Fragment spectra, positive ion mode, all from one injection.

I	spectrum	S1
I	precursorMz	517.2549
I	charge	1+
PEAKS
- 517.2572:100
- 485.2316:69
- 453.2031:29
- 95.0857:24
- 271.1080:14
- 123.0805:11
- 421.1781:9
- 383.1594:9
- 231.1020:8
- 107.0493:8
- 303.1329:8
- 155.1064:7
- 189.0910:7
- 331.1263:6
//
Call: By mass alone: 155.1064 C9H15O2+, 123.0805 C8H11O+, 107.0493 C7H7O+, 95.0857 C7H11+. Observed at 462 s.

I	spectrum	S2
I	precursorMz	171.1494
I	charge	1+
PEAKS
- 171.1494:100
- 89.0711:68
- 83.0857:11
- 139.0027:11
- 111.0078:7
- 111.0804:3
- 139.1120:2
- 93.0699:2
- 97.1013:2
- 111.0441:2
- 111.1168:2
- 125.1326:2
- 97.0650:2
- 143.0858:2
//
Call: C9H19N2O+; most likely C9H18N2O as [M+H]+. No structure assigned. Observed at 464 s.
Candidates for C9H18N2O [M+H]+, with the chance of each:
2-amino-N-cyclohexylpropanamide, CC(N)C(=O)NC1CCCCC1 (7%)
2-(methylamino)-N-(1-methylcyclopentyl)acetamide, CNCC(=O)NC1(C)CCCC1 (4%)
1-Cyclohexyl-3-ethylurea, CCNC(=O)NC1CCCCC1 (4%)
none of these (85%)
Assigned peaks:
83.0857: C6H11+ (loss of C3H8N2O)
89.0711: C3H9N2O+ (loss of C6H10)
111.0804: C7H11O+ (loss of C2H8N2)
171.1494: C9H19N2O+ (precursor)

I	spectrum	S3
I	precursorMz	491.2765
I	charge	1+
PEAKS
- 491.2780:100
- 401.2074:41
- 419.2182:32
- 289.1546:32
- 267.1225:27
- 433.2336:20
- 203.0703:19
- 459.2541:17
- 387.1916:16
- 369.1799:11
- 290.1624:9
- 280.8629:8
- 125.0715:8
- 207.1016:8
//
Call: By mass alone: 125.0715 C6H9N2O+. Observed at 451 s.

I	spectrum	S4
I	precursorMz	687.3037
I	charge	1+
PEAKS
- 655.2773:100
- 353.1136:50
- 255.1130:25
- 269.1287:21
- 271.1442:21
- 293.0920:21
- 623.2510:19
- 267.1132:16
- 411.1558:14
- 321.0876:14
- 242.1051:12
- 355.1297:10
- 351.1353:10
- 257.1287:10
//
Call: Ion formula probably C37H43N4O9+. Observed at 442 s.
Assigned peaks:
242.1051: C14H14N2O2+•
255.1130: C15H15N2O2+
257.1287: C15H17N2O2+
267.1132: C16H15N2O2+
269.1287: C16H17N2O2+
271.1442: C16H19N2O2+
293.0920: C17H13N2O3+
321.0876: C18H13N2O4+
351.1353: C20H19N2O4+
353.1136: C19H17N2O5+
355.1297: C19H19N2O5+
411.1558: C22H23N2O6+
623.2510: C35H35N4O7+ (loss of C2H8O2)
655.2773: C36H39N4O8+ (loss of CH4O)

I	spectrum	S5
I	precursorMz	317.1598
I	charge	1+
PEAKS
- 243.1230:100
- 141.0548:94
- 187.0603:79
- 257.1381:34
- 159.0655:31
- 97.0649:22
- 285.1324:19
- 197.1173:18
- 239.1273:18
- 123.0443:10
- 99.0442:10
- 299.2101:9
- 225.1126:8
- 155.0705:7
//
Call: C15H25O7+; most likely C15H24O7 as [M+H]+. No structure assigned. Observed at 462 s.
Assigned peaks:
97.0649: C6H9O+
99.0442: C5H7O2+
123.0443: C7H7O2+ (loss of C8H18O5)
141.0548: C7H9O3+ (loss of C8H16O4)
155.0705: C8H11O3+ (loss of C7H14O4)
159.0655: C7H11O4+ (loss of C8H14O3)
187.0603: C8H11O5+ (loss of C7H14O2)
197.1173: C11H17O3+ (loss of C4H8O4)
225.1126: C12H17O4+ (loss of C3H8O3)
239.1273: C13H19O4+ (loss of C2H6O3)
243.1230: C12H19O5+ (loss of C3H6O2)
257.1381: C13H21O5+ (loss of C2H4O2)

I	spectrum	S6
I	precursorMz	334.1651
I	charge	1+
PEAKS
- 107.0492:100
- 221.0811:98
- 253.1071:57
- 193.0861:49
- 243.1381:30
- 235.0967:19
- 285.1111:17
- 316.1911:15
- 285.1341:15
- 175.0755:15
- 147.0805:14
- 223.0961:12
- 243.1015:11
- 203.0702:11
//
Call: C18H24NO5+; most likely C18H20O5 as [M+NH4]+. No structure assigned. Observed at 446 s.
Assigned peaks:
107.0492: C7H7O+
147.0805: C10H11O+ (loss of C8H13NO4)
175.0755: C11H11O2+ (loss of C7H13NO3)
193.0861: C11H13O3+ (loss of C7H11NO2)
203.0702: C12H11O3+ (loss of C6H13NO2)
221.0811: C12H13O4+ (loss of C6H11NO)
223.0961: C12H15O4+ (loss of C6H9NO)
235.0967: C13H15O4+ (loss of C5H9NO)
243.1015: C15H15O3+ (loss of C3H9NO2)
243.1381: C16H19O2+ (loss of C2H5NO3)
253.1071: C13H17O5+ (loss of C5H7N)

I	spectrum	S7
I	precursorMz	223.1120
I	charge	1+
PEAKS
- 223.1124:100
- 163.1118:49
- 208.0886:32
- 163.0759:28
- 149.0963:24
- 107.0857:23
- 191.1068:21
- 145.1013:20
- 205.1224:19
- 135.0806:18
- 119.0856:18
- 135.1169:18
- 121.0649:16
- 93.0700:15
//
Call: The ion is C16H15O+. Observed at 458 s.

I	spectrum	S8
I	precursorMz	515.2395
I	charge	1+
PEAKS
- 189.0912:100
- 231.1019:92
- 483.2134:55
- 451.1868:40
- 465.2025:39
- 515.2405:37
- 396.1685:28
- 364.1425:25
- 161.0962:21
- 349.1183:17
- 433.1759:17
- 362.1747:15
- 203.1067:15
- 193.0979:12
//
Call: Ion formula probably C27H35N2O8+. Observed at 447 s.
Assigned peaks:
161.0962: C11H13O+
189.0912: C12H13O2+
193.0979: C10H13N2O2+
203.1067: C13H15O2+
231.1019: C14H15O3+
362.1747: C23H24NO3+ (loss of C4H11NO5)
364.1425: C21H20N2O4+•
396.1685: C22H24N2O5+•
433.1759: C25H25N2O5+ (loss of C2H10O3)
451.1868: C25H27N2O6+ (loss of C2H8O2)
465.2025: C26H29N2O6+ (loss of CH6O2)
483.2134: C26H31N2O7+ (loss of CH4O)
515.2405: C27H35N2O8+ (precursor)

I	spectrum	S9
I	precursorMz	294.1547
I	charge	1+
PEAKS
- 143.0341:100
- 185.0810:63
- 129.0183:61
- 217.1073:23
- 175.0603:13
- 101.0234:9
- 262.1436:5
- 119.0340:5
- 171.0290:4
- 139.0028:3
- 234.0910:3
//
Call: [M+NH4]+ of C12H20O7; best candidate, uncertain: CCCCOC(=O)CC(O)(CC(=O)OC)C(=O)OC. Class: Carboxylic acids and derivatives. Observed at 436 s.
Candidates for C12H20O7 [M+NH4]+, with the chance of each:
CCCCOC(=O)CC(O)(CC(=O)OC)C(=O)OC (64%)
none of these (36%)
Assigned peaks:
101.0234: C4H5O3+ (loss of C8H19NO4)
119.0340: C4H7O4+ (loss of C8H17NO3)
129.0183: C5H5O4+ (loss of C7H19NO3)
143.0341: C6H7O4+ (loss of C6H17NO3)
175.0603: C7H11O5+ (loss of C5H13NO2)
185.0810: C9H13O4+ (loss of C3H11NO3)
217.1073: C10H17O5+ (loss of C2H7NO2)

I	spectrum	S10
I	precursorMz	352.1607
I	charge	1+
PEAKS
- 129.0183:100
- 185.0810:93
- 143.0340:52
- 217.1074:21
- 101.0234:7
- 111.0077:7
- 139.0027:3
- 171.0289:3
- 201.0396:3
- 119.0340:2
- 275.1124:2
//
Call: [M+NH4]+ of C14H22O9; a weak lead is CCCCOC(=O)COC(=O)CC(O)(CC(=O)OC)C(=O)OC or something close to it. Class: Carboxylic acids and derivatives. Observed at 457 s.
Assigned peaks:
101.0234: C4H5O3+
111.0077: C5H3O3+
129.0183: C5H5O4+
143.0340: C6H7O4+
185.0810: C9H13O4+ (loss of C5H13NO5)
217.1074: C10H17O5+ (loss of C4H9NO4)

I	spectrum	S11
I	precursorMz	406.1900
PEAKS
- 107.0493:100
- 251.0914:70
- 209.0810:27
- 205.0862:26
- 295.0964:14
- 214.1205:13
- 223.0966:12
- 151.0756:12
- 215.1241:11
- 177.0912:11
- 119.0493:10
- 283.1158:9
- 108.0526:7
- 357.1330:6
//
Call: By mass alone: 151.0756 C9H11O2+, 107.0493 C7H7O+. Observed at 468 s.

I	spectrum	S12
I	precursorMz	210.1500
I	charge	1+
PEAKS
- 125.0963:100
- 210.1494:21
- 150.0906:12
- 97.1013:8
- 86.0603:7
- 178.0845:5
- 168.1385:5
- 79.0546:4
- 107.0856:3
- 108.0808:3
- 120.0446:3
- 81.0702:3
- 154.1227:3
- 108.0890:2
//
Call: C12H20NO2+; most likely C12H19NO2 as [M+H]+. No structure assigned. Observed at 441 s.
Assigned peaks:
86.0603: C4H8NO+ (loss of C8H12O)
97.1013: C7H13+ (loss of C5H7NO2)
125.0963: C8H13O+ (loss of C4H7NO)
150.0906: C9H12NO+ (loss of C3H8O)
168.1385: C10H18NO+ (loss of C2H2O)
210.1494: C12H20NO2+ (precursor)

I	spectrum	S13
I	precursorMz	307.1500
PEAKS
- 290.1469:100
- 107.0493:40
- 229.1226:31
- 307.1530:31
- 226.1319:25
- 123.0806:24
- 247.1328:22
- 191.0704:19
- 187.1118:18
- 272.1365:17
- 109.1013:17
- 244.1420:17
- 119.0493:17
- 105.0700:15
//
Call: By mass alone: 123.0806 C8H11O+, 109.1013 C8H13+, 107.0493 C7H7O+, 105.0700 C8H9+. Observed at 449 s.

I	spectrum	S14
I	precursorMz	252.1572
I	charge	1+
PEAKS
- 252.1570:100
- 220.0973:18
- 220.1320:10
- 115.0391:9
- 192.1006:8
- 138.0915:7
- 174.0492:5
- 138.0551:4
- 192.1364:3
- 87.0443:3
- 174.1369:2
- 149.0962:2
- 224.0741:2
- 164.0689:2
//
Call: Ion formula probably C12H23NNaO3+. Observed at 445 s.
Assigned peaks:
87.0443: C4H7O2+ (loss of C8H16NNaO)
115.0391: C5H7O3+ (loss of C7H16NNa)
138.0915: C8H12NO+ (loss of C4H11NaO2)
149.0962: C10H13O+ (loss of C2H10NNaO2)
164.0689: C7H11NNaO2+ (loss of C5H12O)
192.1006: C9H15NNaO2+ (loss of C3H8O)
192.1364: C10H19NNaO+ (loss of C2H4O2)
220.1320: C11H19NNaO2+ (loss of CH4O)
252.1570: C12H23NNaO3+ (precursor)

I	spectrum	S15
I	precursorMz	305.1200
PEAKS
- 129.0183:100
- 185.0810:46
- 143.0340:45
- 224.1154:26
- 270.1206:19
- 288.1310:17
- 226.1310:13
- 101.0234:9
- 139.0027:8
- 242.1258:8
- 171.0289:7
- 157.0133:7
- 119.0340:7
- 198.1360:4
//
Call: By mass alone: 119.0340 C4H7O4+, 101.0234 C4H5O3+. Observed at 441 s.

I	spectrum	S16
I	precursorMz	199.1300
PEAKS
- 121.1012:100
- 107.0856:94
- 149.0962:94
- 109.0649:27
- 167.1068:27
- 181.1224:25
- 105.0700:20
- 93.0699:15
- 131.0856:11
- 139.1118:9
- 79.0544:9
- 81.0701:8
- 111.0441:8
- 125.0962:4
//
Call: No confident match or formula. Observed at 452 s.

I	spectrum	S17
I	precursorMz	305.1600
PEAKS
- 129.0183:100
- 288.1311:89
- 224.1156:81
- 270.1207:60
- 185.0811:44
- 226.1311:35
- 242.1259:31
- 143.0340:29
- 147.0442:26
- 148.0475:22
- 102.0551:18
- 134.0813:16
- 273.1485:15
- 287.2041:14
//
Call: Ion formula probably C14H25O7+. This spectrum alone may not be enough to confirm it. Observed at 443 s.

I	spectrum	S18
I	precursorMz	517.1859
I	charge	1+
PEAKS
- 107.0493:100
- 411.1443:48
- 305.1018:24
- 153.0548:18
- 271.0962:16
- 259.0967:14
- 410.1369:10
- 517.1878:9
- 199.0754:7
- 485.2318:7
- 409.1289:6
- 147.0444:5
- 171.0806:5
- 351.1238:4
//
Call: C30H29O8+; most likely C30H28O8 as [M+H]+. No structure assigned. Observed at 468 s.
Assigned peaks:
107.0493: C7H7O+
147.0444: C9H7O2+
153.0548: C8H9O3+
171.0806: C12H11O+
199.0754: C13H11O2+
259.0967: C15H15O4+
271.0962: C16H15O4+
305.1018: C16H17O6+
351.1238: C21H19O5+ (loss of C9H10O3)
409.1289: C23H21O7+ (loss of C7H8O)
411.1443: C23H23O7+ (loss of C7H6O)
517.1878: C30H29O8+ (precursor)

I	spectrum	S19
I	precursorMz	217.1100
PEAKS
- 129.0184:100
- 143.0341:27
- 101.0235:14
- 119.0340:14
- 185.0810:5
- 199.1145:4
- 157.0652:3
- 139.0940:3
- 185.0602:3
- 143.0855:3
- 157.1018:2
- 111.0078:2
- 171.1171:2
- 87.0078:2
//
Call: Not annotated. Observed at 442 s.

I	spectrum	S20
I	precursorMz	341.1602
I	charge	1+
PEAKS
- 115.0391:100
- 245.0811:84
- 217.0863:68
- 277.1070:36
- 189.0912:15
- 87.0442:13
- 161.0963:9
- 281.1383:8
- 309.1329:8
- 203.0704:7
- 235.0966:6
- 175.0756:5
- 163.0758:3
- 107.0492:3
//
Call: Ion formula probably C17H25O7+. Another ion of the same compound would help confirm this. Observed at 461 s.
Assigned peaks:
87.0442: C4H7O2+
115.0391: C5H7O3+
161.0963: C11H13O+ (loss of C6H12O6)
175.0756: C11H11O2+ (loss of C6H14O5)
189.0912: C12H13O2+ (loss of C5H12O5)
235.0966: C13H15O4+ (loss of C4H10O3)
245.0811: C14H13O4+ (loss of C3H12O3)
277.1070: C15H17O5+ (loss of C2H8O2)
281.1383: C15H21O5+ (loss of C2H4O2)
309.1329: C16H21O6+ (loss of CH4O)

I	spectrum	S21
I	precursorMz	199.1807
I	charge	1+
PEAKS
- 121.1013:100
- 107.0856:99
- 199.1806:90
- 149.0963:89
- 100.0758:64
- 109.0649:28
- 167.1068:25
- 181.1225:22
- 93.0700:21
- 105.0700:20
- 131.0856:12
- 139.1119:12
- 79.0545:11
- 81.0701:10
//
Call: C11H23N2O+; most likely C11H22N2O as [M+H]+. No structure assigned. Observed at 450 s.
Assigned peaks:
79.0545: C6H7+ (loss of C5H16N2O)
81.0701: C6H9+ (loss of C5H14N2O)
93.0700: C7H9+ (loss of C4H14N2O)
100.0758: C5H10NO+ (loss of C6H13N)
105.0700: C8H9+ (loss of C3H14N2O)
107.0856: C8H11+ (loss of C3H12N2O)
109.0649: C7H9O+ (loss of C4H14N2)
121.1013: C9H13+ (loss of C2H10N2O)
139.1119: C9H15O+ (loss of C2H8N2)
199.1806: C11H23N2O+ (precursor)

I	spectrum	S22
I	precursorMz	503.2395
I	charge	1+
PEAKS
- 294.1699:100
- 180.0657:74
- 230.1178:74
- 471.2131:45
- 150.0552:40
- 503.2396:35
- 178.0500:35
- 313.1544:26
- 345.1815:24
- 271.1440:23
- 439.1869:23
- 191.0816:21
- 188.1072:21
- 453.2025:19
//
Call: Mass differences fit CH4O to 471.2131. Candidate ion formulas, none certain: C26H35N2O8+ (score 0.88, explains 100%). If C26H35N2O8+: peaks explained: 471.2131 C25H31N2O7+, 453.2025 C25H29N2O6+, 439.1869 C24H27N2O6+, 345.1815 C19H25N2O4+, 313.1544 C18H21N2O3+, 294.1699 C16H24NO4+, 271.1440 C16H19N2O2+, 230.1178 C14H16NO2+, 191.0816 C10H11N2O2+, 188.1072 C12H14NO+, 180.0657 C9H10NO3+, 178.0500 C9H8NO3+, 150.0552 C8H8NO2+. Observed at 449 s.

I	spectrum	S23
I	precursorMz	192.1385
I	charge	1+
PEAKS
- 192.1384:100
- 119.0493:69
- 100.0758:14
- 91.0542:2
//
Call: [M+H]+ of C12H17NO; best candidate, uncertain: DEET, CCN(CC)C(=O)c1cccc(C)c1. Class: Benzene and substituted derivatives. Observed at 443 s.
Candidates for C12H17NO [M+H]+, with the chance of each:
DEET, CCN(CC)C(=O)c1cccc(C)c1 (52%)
none of these (48%)
Assigned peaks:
100.0758: C5H10NO+ (loss of C7H8)
119.0493: C8H7O+ (loss of C4H11N)
192.1384: C12H18NO+ (precursor)

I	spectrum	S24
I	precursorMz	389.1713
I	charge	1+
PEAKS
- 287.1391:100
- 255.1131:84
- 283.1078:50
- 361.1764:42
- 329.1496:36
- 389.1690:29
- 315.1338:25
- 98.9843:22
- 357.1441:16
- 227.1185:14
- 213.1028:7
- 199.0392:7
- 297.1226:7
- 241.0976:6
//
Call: C20H25N2O6+; most likely C20H24N2O6 as [M+H]+. No structure assigned. Observed at 461 s.
Assigned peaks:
199.0392: C12H7O3+ (loss of C8H18N2O3)
213.1028: C13H13N2O+ (loss of C7H12O5)
227.1185: C14H15N2O+ (loss of C6H10O5)
241.0976: C14H13N2O2+ (loss of C6H12O4)
255.1131: C15H15N2O2+ (loss of C5H10O4)
283.1078: C16H15N2O3+ (loss of C4H10O3)
287.1391: C16H19N2O3+ (loss of C4H6O3)
315.1338: C17H19N2O4+ (loss of C3H6O2)
329.1496: C18H21N2O4+ (loss of C2H4O2)
357.1441: C19H21N2O5+ (loss of CH4O)
361.1764: C19H25N2O5+ (loss of CO)
389.1690: C20H25N2O6+ (precursor)

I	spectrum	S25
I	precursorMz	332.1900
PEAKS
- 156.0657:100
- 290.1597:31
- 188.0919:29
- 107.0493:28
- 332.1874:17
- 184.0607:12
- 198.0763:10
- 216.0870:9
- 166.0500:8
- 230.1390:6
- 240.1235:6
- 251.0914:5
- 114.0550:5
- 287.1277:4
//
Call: Ion formula probably C16H30NO4S+. This scan alone may not settle the call. Observed at 449 s.
Assigned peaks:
107.0493: C7H7O+
114.0550: C5H8NO2+
156.0657: C7H10NO3+ (loss of C9H20OS)
166.0500: C8H8NO3+ (loss of C8H22OS)
184.0607: C8H10NO4+ (loss of C8H20S)
188.0919: C8H14NO4+ (loss of C8H16S)
198.0763: C9H12NO4+ (loss of C7H18S)
230.1390: C11H20NO4+ (loss of C5H10S)
240.1235: C12H18NO4+ (loss of C4H12S)
332.1874: C16H30NO4S+ (precursor)

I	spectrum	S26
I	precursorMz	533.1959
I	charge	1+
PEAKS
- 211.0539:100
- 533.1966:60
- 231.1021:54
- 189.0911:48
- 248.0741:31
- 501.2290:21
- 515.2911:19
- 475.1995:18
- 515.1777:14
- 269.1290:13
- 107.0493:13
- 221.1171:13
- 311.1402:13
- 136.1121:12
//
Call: By mass alone: 136.1121 C9H14N+, 107.0493 C7H7O+. Candidate ion formulas, none certain: C26H33N2O8S+ (score 0.20, explains 77%). Observed at 439 s.

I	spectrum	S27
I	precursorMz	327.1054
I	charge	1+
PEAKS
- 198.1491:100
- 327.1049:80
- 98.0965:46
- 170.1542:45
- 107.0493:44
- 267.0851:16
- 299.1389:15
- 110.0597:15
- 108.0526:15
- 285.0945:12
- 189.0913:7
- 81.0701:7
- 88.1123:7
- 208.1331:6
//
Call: Ion formula probably C13H20NaO8+. This scan alone may not settle the call. Some main peaks are unassigned, so the spectrum may be mixed. Observed at 441 s.

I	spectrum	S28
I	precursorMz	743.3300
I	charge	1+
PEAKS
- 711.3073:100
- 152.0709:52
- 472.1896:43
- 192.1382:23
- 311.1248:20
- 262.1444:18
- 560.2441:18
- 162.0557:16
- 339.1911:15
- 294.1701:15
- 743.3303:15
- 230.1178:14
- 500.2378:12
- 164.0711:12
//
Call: By mass alone: 152.0709 C8H10NO2+. Observed at 467 s.

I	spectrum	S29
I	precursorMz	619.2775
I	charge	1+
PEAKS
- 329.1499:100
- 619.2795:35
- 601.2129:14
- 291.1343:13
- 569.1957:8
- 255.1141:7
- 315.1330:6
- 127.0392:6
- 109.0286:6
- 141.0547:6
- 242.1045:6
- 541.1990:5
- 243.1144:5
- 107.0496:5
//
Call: By mass alone: 141.0547 C7H9O3+, 127.0392 C6H7O3+, 109.0286 C6H5O2+. Observed at 459 s.

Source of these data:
Source given for the study: environmental samples
MS platform: Q Exactive
Extract: solid-phase extraction (PPL)
Setting: coral reef, Moorea
Material: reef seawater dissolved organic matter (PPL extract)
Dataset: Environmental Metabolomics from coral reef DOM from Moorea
